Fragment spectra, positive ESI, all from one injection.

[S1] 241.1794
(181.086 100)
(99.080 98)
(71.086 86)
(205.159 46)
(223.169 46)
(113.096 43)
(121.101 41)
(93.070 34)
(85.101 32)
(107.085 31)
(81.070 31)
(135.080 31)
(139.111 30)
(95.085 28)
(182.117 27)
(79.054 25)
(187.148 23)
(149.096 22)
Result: The ion is C14H25O3+. RT 3.8 min.
Fragment ions: m/z 223.169 C14H23O2+ (loss of H2O); m/z 205.159 C14H21O+ (loss of 2 H2O); m/z 187.148 C14H19+ (loss of 3 H2O); m/z 139.111 C9H15O+ (loss of C5H10O2); m/z 121.101 C9H13+ (loss of C5H12O3); m/z 113.096 C7H13O+ (loss of C7H12O2); m/z 107.085 C8H11+ (loss of C6H14O3); m/z 99.080 C6H11O+ (loss of C8H14O2); m/z 95.085 C7H11+ (loss of C7H14O3); m/z 93.070 C7H9+ (loss of C7H16O3); m/z 85.101 C6H13+ (loss of C8H12O3); m/z 81.070 C6H9+ (loss of C8H16O3); m/z 79.054 C6H7+ (loss of C8H18O3); m/z 71.086 C5H11+ (loss of C9H14O3)

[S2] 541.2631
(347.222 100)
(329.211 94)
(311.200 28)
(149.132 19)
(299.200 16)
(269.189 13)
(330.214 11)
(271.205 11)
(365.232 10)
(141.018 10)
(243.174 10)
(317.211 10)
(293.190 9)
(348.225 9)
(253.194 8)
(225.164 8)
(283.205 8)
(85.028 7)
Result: [M+H]+ of C27H40O11; a weak lead is CC12CCC(OC3OC(C(=O)O)C(O)C(O)C3O)CC1CCC1C2C(=O)CC2(C)C1CCC2(O)C(=O)CO or something close to it. Class: Steroids and steroid derivatives. RT 3.8 min.
Ranked candidates for C27H40O11 [M+H]+: 33% CC12CCC(OC3OC(C(=O)O)C(O)C(O)C3O)CC1CCC1C2C(=O)CC2(C)C1CCC2(O)C(=O)CO; 23% CC12CCC(O)CC1CCC1C2C(=O)CC2(C)C1CCC2(O)C(=O)COC1OC(C(=O)O)C(O)C(O)C1O; 44% not listed
Fragment ions: m/z 365.232 C21H33O5+ (loss of C6H8O6); m/z 347.222 C21H31O4+ (loss of C6H10O7); m/z 329.211 C21H29O3+; m/z 317.211 C20H29O3+; m/z 311.200 C21H27O2+; m/z 299.200 C20H27O2+; m/z 293.190 C21H25O+; m/z 283.205 C20H27O+; m/z 271.205 C19H27O+; m/z 269.189 C19H25O+; m/z 253.194 C19H25+; m/z 243.174 C17H23O+; m/z 225.164 C17H21+; m/z 149.132 C11H17+; m/z 141.018 C6H5O4+; m/z 85.028 C4H5O2+

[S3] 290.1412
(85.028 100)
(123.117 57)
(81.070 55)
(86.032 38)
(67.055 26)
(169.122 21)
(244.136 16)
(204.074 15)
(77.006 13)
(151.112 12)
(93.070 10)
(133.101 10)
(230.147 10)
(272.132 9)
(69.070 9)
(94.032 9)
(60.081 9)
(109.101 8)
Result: Ion formula probably C13H24NO4S+. RT 3.9 min.
Fragment ions: m/z 272.132 C13H22NO3S+ (loss of H2O); m/z 244.136 C12H22NO2S+ (loss of CH2O2); m/z 169.122 C10H17O2+ (loss of C3H7NO2S); m/z 151.112 C10H15O+ (loss of C3H9NO3S); m/z 133.101 C10H13+ (loss of C3H11NO4S); m/z 123.117 C9H15+ (loss of C4H9NO4S); m/z 109.101 C8H13+ (loss of C5H11NO4S); m/z 94.032 C2H8NOS+ (loss of C11H16O3); m/z 93.070 C7H9+ (loss of C6H15NO4S); m/z 85.028 C4H5O2+; m/z 81.070 C6H9+; m/z 77.006 C2H5OS+; m/z 69.070 C5H9+; m/z 67.055 C5H7+; m/z 60.081 C3H10N+

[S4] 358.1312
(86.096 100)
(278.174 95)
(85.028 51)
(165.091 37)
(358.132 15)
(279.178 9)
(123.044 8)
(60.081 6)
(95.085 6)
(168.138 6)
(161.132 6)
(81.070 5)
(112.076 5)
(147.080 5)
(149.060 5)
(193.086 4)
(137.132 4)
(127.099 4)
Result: [M+H]+ of C16H23NO6S; a weak lead is Desmethyltetrahydropiperine sulfate, O=C(CCCCc1ccc(O)c(OS(=O)(=O)O)c1)N1CCCCC1 or something close to it. RT 3.8 min.
Ranked candidates for C16H23NO6S [M+H]+: 42% Desmethyltetrahydropiperine sulfate, O=C(CCCCc1ccc(O)c(OS(=O)(=O)O)c1)N1CCCCC1; 4% O=C(CCCCc1ccc(OS(=O)(=O)O)c(O)c1)N1CCCCC1 (in silico); 54% not listed
Fragment ions: m/z 358.132 C16H24NO6S+ (precursor); m/z 278.174 C16H24NO3+ (loss of SO3); m/z 193.086 C11H13O3+ (loss of C5H11NO3S); m/z 168.138 C10H18NO+ (loss of C6H6O5S); m/z 165.091 C10H13O2+ (loss of C6H11NO4S); m/z 161.132 C12H17+ (loss of C4H7NO6S); m/z 149.060 C9H9O2+; m/z 147.080 C10H11O+; m/z 123.044 C7H7O2+; m/z 112.076 C6H10NO+; m/z 95.085 C7H11+; m/z 86.096 C5H12N+; m/z 85.028 C4H5O2+; m/z 81.070 C6H9+; m/z 60.081 C3H10N+

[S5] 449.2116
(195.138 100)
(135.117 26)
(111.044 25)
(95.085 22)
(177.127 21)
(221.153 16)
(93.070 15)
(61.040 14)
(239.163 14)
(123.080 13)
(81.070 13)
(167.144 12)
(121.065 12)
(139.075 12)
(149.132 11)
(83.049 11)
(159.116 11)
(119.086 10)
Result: Tentative formulas, best first: C19H33N2O10+, score 0.35. Small ions: 167.144 C11H19O+, 159.116 C12H15+, 149.132 C11H17+, 135.117 C10H15+, 123.080 C8H11O+, 121.065 C8H9O+, 119.086 C9H11+, 111.044 C6H7O2+, 95.085 C7H11+, 93.070 C7H9+, 83.049 C5H7O+, 81.070 C6H9+. RT 3.9 min.

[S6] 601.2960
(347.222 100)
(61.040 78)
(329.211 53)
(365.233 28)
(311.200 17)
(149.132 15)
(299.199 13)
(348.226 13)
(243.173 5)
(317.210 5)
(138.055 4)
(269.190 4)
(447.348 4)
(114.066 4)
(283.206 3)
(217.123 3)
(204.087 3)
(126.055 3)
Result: Tentative formulas, best first: C28H45N2O12+, score 0.54. If right, neutral C28H41NO12, [M+NH4]+. Assuming C28H45N2O12+: fragments: 365.233 C21H33O5+, 347.222 C21H31O4+, 329.211 C21H29O3+, 317.210 C20H29O3+, 311.200 C21H27O2+, 299.199 C20H27O2+, 269.190 C19H25O+, 243.173 C17H23O+, 149.132 C11H17+, 138.055 C7H8NO2+. RT 3.8 min.

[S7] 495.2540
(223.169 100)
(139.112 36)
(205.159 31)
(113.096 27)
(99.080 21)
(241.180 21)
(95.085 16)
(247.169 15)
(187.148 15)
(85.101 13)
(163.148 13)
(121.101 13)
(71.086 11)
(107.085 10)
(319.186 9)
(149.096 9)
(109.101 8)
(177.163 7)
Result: Tentative formulas, best first: C21H39N2O11+, score 0.56; C33H35O4+, score 0.08. If right, neutral C21H35NO11, [M+NH4]+. Assuming C21H39N2O11+: main product ions: 319.186 C14H27N2O6+, 247.169 C16H23O2+, 241.180 C14H25O3+, 223.169 C14H23O2+, 205.159 C14H21O+, 187.148 C14H19+, 177.163 C13H21+, 163.148 C12H19+, 149.096 C10H13O+, 139.112 C9H15O+, 121.101 C9H13+, 113.096 C7H13O+, 109.101 C8H13+, 107.085 C8H11+, 99.080 C6H11O+, 95.085 C7H11+, 85.101 C6H13+, 71.086 C5H11+. RT 3.8 min.

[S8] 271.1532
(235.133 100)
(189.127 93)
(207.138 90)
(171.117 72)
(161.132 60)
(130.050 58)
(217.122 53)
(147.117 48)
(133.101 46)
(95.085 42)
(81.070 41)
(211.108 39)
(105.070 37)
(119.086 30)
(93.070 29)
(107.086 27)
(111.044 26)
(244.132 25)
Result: Neutral losses: 2 H2O to 235.133, 3 H2O to 217.122, CH2O2 + H2O to 207.138. Small ions: 171.117 C13H15+, 161.132 C12H17+, 147.117 C11H15+, 133.101 C10H13+, 119.086 C9H11+, 111.044 C6H7O2+, 107.086 C8H11+, 105.070 C8H9+, 95.085 C7H11+, 93.070 C7H9+, 81.070 C6H9+. RT 3.8 min.

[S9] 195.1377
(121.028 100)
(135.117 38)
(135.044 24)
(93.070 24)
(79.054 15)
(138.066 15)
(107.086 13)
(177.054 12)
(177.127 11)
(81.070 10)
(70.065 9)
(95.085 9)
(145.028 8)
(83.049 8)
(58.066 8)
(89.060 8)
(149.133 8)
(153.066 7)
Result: The ion is C12H19O2+. This scan alone may not settle the call. RT 3.9 min.

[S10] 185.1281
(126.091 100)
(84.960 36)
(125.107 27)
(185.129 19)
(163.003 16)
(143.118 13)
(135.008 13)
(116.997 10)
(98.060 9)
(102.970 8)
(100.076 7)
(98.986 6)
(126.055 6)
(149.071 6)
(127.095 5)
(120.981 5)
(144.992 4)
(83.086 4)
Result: Likely formula C9H16N2O2 ([M+H]+, ion C9H17N2O2+). RT 3.9 min.
Ranked candidates for C9H16N2O2 [M+H]+: 46% N-[3-(2-oxopyrrolidin-1-yl)propyl]acetamide, CC(=O)NCCCN1CCCC1=O; 54% not listed
Fragment ions: m/z 185.129 C9H17N2O2+ (precursor); m/z 143.118 C7H15N2O+ (loss of C2H2O); m/z 126.091 C7H12NO+ (loss of C2H5NO); m/z 126.055 C6H8NO2+ (loss of C3H9N); m/z 125.107 C7H13N2+ (loss of C2H4O2); m/z 100.076 C5H10NO+ (loss of C4H7NO); m/z 98.060 C5H8NO+ (loss of C4H9NO)

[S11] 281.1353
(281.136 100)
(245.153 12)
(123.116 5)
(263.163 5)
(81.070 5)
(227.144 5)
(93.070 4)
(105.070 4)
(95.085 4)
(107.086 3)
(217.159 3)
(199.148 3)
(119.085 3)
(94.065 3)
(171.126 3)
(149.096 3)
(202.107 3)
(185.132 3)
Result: Ion formula probably C13H22NaO5+. Another ion of the same compound would help confirm this. RT 3.8 min.
Fragment ions: m/z 281.136 C13H22NaO5+ (precursor); m/z 149.096 C10H13O+ (loss of C3H9NaO4); m/z 123.116 C9H15+ (loss of C4H7NaO5); m/z 119.085 C9H11+ (loss of C4H11NaO5); m/z 107.086 C8H11+ (loss of C5H11NaO5); m/z 105.070 C8H9+ (loss of C5H13NaO5); m/z 95.085 C7H11+ (loss of C6H11NaO5); m/z 93.070 C7H9+ (loss of C6H13NaO5); m/z 81.070 C6H9+

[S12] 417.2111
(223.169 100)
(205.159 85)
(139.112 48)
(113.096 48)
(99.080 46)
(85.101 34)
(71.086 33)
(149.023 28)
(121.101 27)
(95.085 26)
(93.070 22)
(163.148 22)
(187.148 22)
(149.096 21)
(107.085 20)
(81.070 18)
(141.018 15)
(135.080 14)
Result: Likely formula C20H32O9 ([M+H]+, ion C20H33O9+). RT 3.8 min.
Fragment ions: m/z 223.169 C14H23O2+ (loss of C6H10O7); m/z 205.159 C14H21O+; m/z 187.148 C14H19+; m/z 163.148 C12H19+; m/z 149.096 C10H13O+; m/z 149.023 C8H5O3+; m/z 141.018 C6H5O4+; m/z 139.112 C9H15O+; m/z 135.080 C9H11O+; m/z 121.101 C9H13+; m/z 113.096 C7H13O+; m/z 107.085 C8H11+; m/z 99.080 C6H11O+; m/z 95.085 C7H11+; m/z 93.070 C7H9+; m/z 85.101 C6H13+; m/z 81.070 C6H9+; m/z 71.086 C5H11+

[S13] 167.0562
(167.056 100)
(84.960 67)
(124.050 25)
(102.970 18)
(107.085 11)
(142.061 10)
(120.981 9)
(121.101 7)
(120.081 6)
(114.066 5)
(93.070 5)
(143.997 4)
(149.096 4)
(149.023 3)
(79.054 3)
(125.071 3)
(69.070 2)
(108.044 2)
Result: Likely formula C6H6N4O2 ([M+H]+, ion C6H7N4O2+). RT 3.9 min.

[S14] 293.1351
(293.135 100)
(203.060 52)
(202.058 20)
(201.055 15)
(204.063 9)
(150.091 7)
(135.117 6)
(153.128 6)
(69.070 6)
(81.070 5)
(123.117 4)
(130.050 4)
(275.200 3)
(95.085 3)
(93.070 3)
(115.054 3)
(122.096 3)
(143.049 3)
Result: Ion formula probably C14H22NaO5+. Another ion of the same compound would help confirm this. RT 3.9 min.

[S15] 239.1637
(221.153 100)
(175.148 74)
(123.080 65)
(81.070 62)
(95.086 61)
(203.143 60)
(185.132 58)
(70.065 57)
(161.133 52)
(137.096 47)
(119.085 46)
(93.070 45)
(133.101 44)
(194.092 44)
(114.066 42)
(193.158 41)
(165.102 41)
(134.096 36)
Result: Neutral losses: H2O to 221.153, 2 H2O to 203.143, 3 H2O to 185.132, CH2O2 + H2O to 175.148. Small ions: 165.102 C9H13N2O+, 161.133 C12H17+, 137.096 C9H13O+, 133.101 C10H13+, 123.080 C8H11O+, 119.085 C9H11+, 95.086 C7H11+, 93.070 C7H9+, 81.070 C6H9+. RT 3.9 min.

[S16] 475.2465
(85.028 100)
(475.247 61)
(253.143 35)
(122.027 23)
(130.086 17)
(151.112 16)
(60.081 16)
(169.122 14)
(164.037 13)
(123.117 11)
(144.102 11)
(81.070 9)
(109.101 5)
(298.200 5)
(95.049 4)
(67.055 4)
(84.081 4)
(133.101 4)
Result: Likely formula C22H38N2O7S ([M+H]+, ion C22H39N2O7S+). RT 3.8 min.
Ranked candidates for C22H38N2O7S [M+H]+: 15% CCCCCC=CC(CC(=O)OC(CC(=O)[O-])C[N+](C)(C)C)SCC(NC(C)=O)C(=O)O (in silico); 85% not listed
Fragment ions: m/z 475.247 C22H39N2O7S+ (precursor); m/z 298.200 C16H28NO4+ (loss of C6H11NO3S); m/z 253.143 C14H21O4+; m/z 169.122 C10H17O2+; m/z 164.037 C5H10NO3S+; m/z 151.112 C10H15O+; m/z 144.102 C7H14NO2+; m/z 130.086 C6H12NO2+; m/z 123.117 C9H15+; m/z 122.027 C3H8NO2S+; m/z 109.101 C8H13+; m/z 95.049 C6H7O+; m/z 85.028 C4H5O2+; m/z 81.070 C6H9+; m/z 67.055 C5H7+; m/z 60.081 C3H10N+

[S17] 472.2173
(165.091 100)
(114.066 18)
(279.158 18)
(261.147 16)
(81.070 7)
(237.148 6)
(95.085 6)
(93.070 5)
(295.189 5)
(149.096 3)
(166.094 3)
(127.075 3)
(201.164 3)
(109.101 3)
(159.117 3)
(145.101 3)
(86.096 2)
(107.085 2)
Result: [M+NH4]+ of C22H30O10; probably alpha-CEHC glucuronide, Cc1c(C)c2c(c(C)c1OC1OC(C(=O)O)C(O)C(O)C1O)CCC(C)(CCC(=O)O)O2 or a near isomer. Class: Organooxygen compounds. RT 3.9 min.
Ranked candidates for C22H30O10 [M+NH4]+: 34% alpha-CEHC glucuronide, Cc1c(C)c2c(c(C)c1OC1OC(C(=O)O)C(O)C(O)C1O)CCC(C)(CCC(=O)O)O2; 66% not listed
Fragment ions: m/z 261.147 C16H21O3+; m/z 237.148 C14H21O3+; m/z 165.091 C10H13O2+; m/z 95.085 C7H11+; m/z 93.070 C7H9+; m/z 81.070 C6H9+

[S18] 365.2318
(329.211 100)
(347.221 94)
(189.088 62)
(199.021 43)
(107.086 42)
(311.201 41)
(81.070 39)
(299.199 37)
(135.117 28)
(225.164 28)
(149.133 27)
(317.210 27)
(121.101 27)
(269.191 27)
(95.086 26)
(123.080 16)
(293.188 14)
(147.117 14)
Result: [M+H]+ of C21H32O5; a weak lead is Tetrahydrocortisone, CC12CCC(O)CC1CCC1C2C(=O)CC2(C)C1CCC2(O)C(=O)CO or something close to it. Class: Steroids and steroid derivatives. RT 3.8 min.
Ranked candidates for C21H32O5 [M+H]+: 41% Tetrahydrocortisone, CC12CCC(O)CC1CCC1C2C(=O)CC2(C)C1CCC2(O)C(=O)CO; 9% 18-Hydroxy-11-dehydrotetrahydrocorticosterone, CC12CCC(O)CC1CCC1C2C(=O)CC2(CO)C(C(=O)CO)CCC12; 4% CC12C=CC(=O)CC1CCC1C2CCC2(C)C1C(O)CC2(O)C(O)CO; 4% CC12C(=CC(=O)CC1O)CCC1C2CCC2(C)C1CCC2(O)C(O)CO; 42% not listed
Fragment ions: m/z 347.221 C21H31O4+ (loss of H2O); m/z 329.211 C21H29O3+ (loss of 2 H2O); m/z 317.210 C20H29O3+ (loss of CH4O2); m/z 299.199 C20H27O2+ (loss of CH6O3); m/z 269.191 C19H25O+ (loss of C2H8O4); m/z 149.133 C11H17+; m/z 147.117 C11H15+; m/z 135.117 C10H15+; m/z 123.080 C8H11O+; m/z 121.101 C9H13+; m/z 107.086 C8H11+; m/z 95.086 C7H11+; m/z 81.070 C6H9+

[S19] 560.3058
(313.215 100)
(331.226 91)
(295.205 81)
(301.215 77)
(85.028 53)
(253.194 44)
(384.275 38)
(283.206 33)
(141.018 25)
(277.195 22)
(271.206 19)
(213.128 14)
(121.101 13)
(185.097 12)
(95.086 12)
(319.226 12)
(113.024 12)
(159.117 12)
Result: The ion is C27H46NO11+. Class: Steroids and steroid derivatives. RT 3.8 min.
Fragment ions: m/z 384.275 C21H38NO5+ (loss of C6H8O6); m/z 331.226 C21H31O3+; m/z 319.226 C20H31O3+; m/z 301.215 C20H29O2+; m/z 295.205 C21H27O+; m/z 283.206 C20H27O+; m/z 277.195 C21H25+; m/z 271.206 C19H27O+; m/z 253.194 C19H25+; m/z 213.128 C15H17O+; m/z 185.097 C13H13O+; m/z 159.117 C12H15+; m/z 141.018 C6H5O4+; m/z 121.101 C9H13+; m/z 113.024 C5H5O3+; m/z 95.086 C7H11+; m/z 85.028 C4H5O2+

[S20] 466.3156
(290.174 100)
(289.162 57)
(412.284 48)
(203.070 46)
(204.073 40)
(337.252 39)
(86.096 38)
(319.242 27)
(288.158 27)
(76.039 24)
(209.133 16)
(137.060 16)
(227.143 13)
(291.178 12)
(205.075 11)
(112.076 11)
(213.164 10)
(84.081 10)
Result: [M+H]+ of C26H43NO6; probably glycocholic acid, CC(CCC(=O)NCC(=O)O)C1CCC2C3C(O)CC4CC(O)CCC4(C)C3CC(O)C12C or a near isomer. This scan alone may not settle the call. RT 3.7 min.
Ranked candidates for C26H43NO6 [M+H]+: 37% glycocholic acid, CC(CCC(=O)NCC(=O)O)C1CCC2C3C(O)CC4CC(O)CCC4(C)C3CC(O)C12C; 7% CC(CCC(=O)NCC(=O)O)C1CCC2C3(O)CCC4CC(O)CCC4(C)C3CC(O)C12C; 4% glycohyocholic acid, CC(CCC(=O)NCC(=O)O)C1CCC2C3C(O)C(O)C4CC(O)CCC4(C)C3CCC12C; 52% not listed
Fragment ions: m/z 412.284 C26H38NO3+ (loss of 3 H2O); m/z 337.252 C24H33O+ (loss of C2H11NO5); m/z 319.242 C24H31+ (loss of C2H13NO6); m/z 290.174 C17H24NO3+ (loss of C9H20O3); m/z 227.143 C16H19O+; m/z 213.164 C16H21+; m/z 209.133 C16H17+; m/z 203.070 C12H11O3+; m/z 137.060 C8H9O2+; m/z 112.076 C6H10NO+; m/z 86.096 C5H12N+; m/z 84.081 C5H10N+; m/z 76.039 C2H6NO2+

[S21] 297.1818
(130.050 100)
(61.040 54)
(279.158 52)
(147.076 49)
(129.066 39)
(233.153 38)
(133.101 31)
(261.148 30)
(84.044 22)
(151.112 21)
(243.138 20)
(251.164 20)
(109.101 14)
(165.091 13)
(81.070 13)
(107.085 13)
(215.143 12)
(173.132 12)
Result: Ion formula probably C15H25N2O4+. RT 3.8 min.
Fragment ions: m/z 173.132 C13H17+ (loss of C2H8N2O4); m/z 165.091 C10H13O2+ (loss of C5H12N2O2); m/z 151.112 C10H15O+ (loss of C5H10N2O3); m/z 147.076 C5H11N2O3+ (loss of C10H14O); m/z 133.101 C10H13+ (loss of C5H12N2O4); m/z 130.050 C5H8NO3+ (loss of C10H17NO); m/z 129.066 C5H9N2O2+ (loss of C10H16O2); m/z 109.101 C8H13+ (loss of C7H12N2O4); m/z 107.085 C8H11+ (loss of C7H14N2O4); m/z 84.044 C4H6NO+; m/z 81.070 C6H9+

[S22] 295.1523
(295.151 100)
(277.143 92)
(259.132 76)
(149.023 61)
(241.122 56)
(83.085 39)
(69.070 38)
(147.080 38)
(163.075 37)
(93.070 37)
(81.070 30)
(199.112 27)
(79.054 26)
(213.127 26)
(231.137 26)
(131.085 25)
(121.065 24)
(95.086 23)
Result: Neutral losses: H2O to 277.143, 2 H2O to 259.132, CH2O2 + H2O to 231.137. Small ions: 131.085 C10H11+, 121.065 C8H9O+, 95.086 C7H11+, 93.070 C7H9+, 83.085 C6H11+, 81.070 C6H9+, 79.054 C6H7+, 69.070 C5H9+. RT 3.9 min.

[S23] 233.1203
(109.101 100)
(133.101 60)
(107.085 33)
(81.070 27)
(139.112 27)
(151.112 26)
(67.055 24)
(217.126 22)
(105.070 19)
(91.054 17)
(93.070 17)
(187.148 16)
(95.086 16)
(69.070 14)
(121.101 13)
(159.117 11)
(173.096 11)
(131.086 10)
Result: Ion formula probably C11H21O3S+. The call may need more than this one scan. RT 3.7 min.
Fragment ions: m/z 151.112 C10H15O+ (loss of CH6O2S); m/z 139.112 C9H15O+ (loss of C2H6O2S); m/z 133.101 C10H13+ (loss of CH8O3S); m/z 131.086 C10H11+ (loss of CH10O3S); m/z 121.101 C9H13+ (loss of C2H8O3S); m/z 109.101 C8H13+ (loss of C3H8O3S); m/z 107.085 C8H11+ (loss of C3H10O3S); m/z 105.070 C8H9+ (loss of C3H12O3S); m/z 95.086 C7H11+ (loss of C4H10O3S); m/z 93.070 C7H9+ (loss of C4H12O3S); m/z 91.054 C7H7+ (loss of C4H14O3S); m/z 81.070 C6H9+ (loss of C5H12O3S); m/z 69.070 C5H9+ (loss of C6H12O3S); m/z 67.055 C5H7+ (loss of C6H14O3S)

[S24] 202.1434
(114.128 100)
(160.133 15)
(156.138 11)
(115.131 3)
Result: [M+H]+ of C10H19NO3, probably N-Acetylaminooctanoic acid, CCCCCCC(NC(C)=O)C(=O)O. Class: Carboxylic acids and derivatives. RT 3.8 min.
Ranked candidates for C10H19NO3 [M+H]+: 73% N-Acetylaminooctanoic acid, CCCCCCC(NC(C)=O)C(=O)O; 27% not listed
Fragment ions: m/z 160.133 C8H18NO2+ (loss of C2H2O); m/z 156.138 C9H18NO+ (loss of CH2O2); m/z 114.128 C7H16N+ (loss of C3H4O3)

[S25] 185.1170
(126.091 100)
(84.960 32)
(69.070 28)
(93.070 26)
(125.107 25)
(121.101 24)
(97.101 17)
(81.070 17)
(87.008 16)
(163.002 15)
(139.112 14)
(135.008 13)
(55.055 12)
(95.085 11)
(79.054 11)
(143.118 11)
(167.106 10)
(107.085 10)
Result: Likely formula C10H16O3 ([M+H]+, ion C10H17O3+). RT 3.7 min.

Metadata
Organism or sample type: Homo sapiens
Instrument: Q Exactive
Method: C18 RP-UHPLC, positive mode, Q Exactive
Material: urine
Clinical group: type 1 diabetes, overweight
Study: IIN - Seed Urine Data
MassIVE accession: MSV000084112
